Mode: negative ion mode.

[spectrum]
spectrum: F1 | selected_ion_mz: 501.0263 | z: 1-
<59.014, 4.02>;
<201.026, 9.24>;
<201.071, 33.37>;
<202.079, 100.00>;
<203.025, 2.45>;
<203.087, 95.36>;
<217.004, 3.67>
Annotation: Probably not a sample metabolite as such: copper adduct ion, CuC11H23N4O12Cl-. Confidence 0.56. Retention time: 2.4 min. Collision energy 40.

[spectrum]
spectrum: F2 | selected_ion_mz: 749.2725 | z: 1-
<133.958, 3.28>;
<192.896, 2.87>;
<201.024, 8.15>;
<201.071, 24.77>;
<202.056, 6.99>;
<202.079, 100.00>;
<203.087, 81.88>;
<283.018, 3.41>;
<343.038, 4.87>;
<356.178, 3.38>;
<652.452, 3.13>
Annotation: Formula candidates: C30H45N4O18- (score 0.09, explains 87%). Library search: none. Retention time: 2.7 min. Collision energy 40.

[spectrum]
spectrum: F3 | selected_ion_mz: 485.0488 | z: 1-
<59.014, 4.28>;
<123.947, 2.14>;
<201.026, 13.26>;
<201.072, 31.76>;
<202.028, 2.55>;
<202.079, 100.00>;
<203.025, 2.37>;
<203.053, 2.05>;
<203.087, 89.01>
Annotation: No formula scored well. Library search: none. Retention time: 2.6 min. Collision energy 40.

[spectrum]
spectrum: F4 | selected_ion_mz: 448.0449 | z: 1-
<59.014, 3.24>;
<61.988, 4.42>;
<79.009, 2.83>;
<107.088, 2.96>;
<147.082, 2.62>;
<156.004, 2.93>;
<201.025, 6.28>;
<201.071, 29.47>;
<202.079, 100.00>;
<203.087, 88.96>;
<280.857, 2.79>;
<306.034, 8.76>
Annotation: Formula candidates: C18H14N3O9S- (score 0.79, explains 88%). The first would be C18H15N3O9S as [M-H]-. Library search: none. Retention time: 2.5 min. Collision energy 40.

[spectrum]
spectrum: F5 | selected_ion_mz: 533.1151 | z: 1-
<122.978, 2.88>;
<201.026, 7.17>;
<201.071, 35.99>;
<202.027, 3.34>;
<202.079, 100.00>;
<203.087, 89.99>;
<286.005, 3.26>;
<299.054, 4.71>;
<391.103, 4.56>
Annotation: Formula candidates: C25H26ClN2O7S- (score 0.23, explains 96%). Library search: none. Retention time: 2.5 min. Collision energy 40.

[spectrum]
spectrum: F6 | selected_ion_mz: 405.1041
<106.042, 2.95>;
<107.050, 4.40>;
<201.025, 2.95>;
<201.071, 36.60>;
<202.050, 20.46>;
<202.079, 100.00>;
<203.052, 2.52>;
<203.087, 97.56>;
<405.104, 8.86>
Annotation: Formula candidates: C17H17N4O8- (score 0.10, explains 89%). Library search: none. Retention time: 3.1 min. Collision energy 40.

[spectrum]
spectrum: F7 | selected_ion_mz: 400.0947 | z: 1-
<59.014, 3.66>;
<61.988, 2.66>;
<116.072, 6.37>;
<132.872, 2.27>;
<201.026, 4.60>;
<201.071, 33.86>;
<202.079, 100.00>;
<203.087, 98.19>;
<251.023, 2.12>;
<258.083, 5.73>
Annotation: Formula candidates: C17H17F3N3O3S- (score 0.24, explains 90%). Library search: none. Retention time: 2.8 min. Collision energy 40.

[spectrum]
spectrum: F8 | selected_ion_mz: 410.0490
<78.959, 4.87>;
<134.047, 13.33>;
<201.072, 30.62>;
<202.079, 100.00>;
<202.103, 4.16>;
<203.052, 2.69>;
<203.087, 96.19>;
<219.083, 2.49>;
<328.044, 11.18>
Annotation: Probably not a sample metabolite as such: copper adduct ion, CuC11H23O12-. Confidence 0.57. Retention time: 2.9 min. Collision energy 40.

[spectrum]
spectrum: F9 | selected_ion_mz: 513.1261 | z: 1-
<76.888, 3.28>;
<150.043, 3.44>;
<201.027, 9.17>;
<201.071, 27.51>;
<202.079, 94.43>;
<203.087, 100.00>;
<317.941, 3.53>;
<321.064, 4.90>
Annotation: No formula scored well. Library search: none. Retention time: 2.5 min. Collision energy 40.

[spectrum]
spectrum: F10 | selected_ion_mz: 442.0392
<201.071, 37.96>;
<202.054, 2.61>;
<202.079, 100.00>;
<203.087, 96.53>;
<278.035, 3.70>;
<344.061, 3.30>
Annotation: Formula candidates: C16H18N3O6P2S- (score 0.23, explains 96%). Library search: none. Retention time: 3.1 min. Collision energy 40.

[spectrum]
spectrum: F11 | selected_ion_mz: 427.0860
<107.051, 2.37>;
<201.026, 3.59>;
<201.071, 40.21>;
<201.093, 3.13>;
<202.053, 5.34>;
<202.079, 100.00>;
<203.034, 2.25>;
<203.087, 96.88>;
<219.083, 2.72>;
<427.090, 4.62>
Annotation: Probably not a sample metabolite as such: copper adduct ion, CuC10H26N3O11-. Confidence 0.65. Retention time: 3.1 min. Collision energy 40.

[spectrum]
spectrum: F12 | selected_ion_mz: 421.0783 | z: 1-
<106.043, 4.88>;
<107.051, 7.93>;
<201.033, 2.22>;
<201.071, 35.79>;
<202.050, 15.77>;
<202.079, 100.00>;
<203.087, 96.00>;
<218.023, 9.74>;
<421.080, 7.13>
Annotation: Formula candidates: C20H13N4O7- (score 0.58, explains 94%). The first would be C20H14N4O7 as [M-H]-. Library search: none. Retention time: 3.1 min. Collision energy 40.

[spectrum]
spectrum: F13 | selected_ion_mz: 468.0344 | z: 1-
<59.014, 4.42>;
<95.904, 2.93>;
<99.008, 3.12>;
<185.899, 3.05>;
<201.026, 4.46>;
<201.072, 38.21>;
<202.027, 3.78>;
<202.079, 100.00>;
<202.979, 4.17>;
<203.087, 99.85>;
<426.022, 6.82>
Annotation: No formula scored well. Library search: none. Retention time: 2.5 min. Collision energy 40.

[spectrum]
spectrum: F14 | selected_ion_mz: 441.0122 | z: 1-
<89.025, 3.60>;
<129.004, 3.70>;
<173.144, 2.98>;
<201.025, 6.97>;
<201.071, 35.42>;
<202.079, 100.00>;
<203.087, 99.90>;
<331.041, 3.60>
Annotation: No formula scored well. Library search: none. Retention time: 2.6 min. Collision energy 40.

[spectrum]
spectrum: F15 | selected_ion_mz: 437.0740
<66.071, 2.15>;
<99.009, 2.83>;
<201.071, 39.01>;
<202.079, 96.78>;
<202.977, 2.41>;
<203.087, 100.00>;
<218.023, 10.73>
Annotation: No formula scored well. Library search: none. The spectrum may be mixed. Retention time: 3.1 min. Collision energy 40.

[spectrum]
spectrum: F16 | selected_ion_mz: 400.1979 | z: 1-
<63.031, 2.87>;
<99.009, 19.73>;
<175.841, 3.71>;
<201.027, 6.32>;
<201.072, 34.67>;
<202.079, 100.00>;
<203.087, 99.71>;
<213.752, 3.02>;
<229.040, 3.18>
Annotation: Formula candidates: C19H30NO8- (score 0.63, explains 76%). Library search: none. Retention time: 2.7 min. Collision energy 40.

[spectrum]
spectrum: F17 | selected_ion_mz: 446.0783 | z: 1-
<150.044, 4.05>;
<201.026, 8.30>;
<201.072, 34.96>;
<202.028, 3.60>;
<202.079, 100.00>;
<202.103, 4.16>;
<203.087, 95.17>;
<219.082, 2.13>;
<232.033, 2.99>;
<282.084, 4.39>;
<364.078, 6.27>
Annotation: Formula candidates: C16H21N3O8PS- (score 0.26, explains 94%). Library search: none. Retention time: 2.5 min. Collision energy 40.

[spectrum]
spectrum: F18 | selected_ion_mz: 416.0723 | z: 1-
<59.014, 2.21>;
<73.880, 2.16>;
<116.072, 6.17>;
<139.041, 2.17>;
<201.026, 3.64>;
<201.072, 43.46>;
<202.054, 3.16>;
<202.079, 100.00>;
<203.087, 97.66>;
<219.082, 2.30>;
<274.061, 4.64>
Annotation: Formula candidates: C16H16F2N3O6S- (score 0.17, explains 93%). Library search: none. Retention time: 2.8 min. Collision energy 40.

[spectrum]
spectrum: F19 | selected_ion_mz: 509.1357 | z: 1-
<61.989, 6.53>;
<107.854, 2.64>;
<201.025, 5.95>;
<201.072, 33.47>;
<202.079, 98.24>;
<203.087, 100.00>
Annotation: Formula candidates: C29H21N2O7- (score 0.09, explains 87%). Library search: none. Retention time: 2.5 min. Collision energy 40.

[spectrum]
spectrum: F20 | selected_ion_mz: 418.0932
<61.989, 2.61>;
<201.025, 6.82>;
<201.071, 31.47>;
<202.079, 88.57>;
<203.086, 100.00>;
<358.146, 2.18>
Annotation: Formula candidates: C23H16NO7- (score 0.67, explains 87%). The first would be C23H17NO7 as [M-H]-. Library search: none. Retention time: 2.3 min. Collision energy 40.

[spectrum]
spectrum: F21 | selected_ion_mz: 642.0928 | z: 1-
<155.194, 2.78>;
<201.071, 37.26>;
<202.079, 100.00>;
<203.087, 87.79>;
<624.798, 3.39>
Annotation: Formula candidates: C18H29NO22P- (score 0.11, explains 88%). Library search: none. Retention time: 2.8 min. Collision energy 40.

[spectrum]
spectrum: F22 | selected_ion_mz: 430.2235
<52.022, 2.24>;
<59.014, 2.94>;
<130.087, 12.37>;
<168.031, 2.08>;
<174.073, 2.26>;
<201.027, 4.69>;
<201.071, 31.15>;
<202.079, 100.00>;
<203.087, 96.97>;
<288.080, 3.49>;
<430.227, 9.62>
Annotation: Formula candidates: C24H32NO6- (score 0.83, explains 78%). The first would be C24H33NO6 as [M-H]-. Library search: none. Retention time: 2.1 min. Collision energy 40.

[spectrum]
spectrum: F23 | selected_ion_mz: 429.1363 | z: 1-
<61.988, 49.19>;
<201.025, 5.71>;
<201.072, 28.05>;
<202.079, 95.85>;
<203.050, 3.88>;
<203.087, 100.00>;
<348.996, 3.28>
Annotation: Formula candidates: C17H26N4O5PS- (score 0.10, explains 89%). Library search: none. Retention time: 2.7 min. Collision energy 40.

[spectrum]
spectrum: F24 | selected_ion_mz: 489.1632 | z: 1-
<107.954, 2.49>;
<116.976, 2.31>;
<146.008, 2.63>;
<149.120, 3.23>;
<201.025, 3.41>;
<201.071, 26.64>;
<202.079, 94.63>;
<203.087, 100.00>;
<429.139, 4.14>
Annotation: No formula scored well. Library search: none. Retention time: 2.3 min. Collision energy 40.

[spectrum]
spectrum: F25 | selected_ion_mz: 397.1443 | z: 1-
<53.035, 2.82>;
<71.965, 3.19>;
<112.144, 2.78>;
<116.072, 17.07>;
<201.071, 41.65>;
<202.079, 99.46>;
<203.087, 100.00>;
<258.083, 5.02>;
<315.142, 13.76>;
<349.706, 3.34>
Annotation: No formula scored well. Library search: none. Retention time: 2.8 min. Collision energy 40.

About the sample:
Acquired on: Thermo Orbitrap Exploris 120
Sample metadata: run type: pooled QC; chromatography: HILIC; Premier ZHILIC column (2.1 × 100 mm, 1.7 μm); material: Colon
Project: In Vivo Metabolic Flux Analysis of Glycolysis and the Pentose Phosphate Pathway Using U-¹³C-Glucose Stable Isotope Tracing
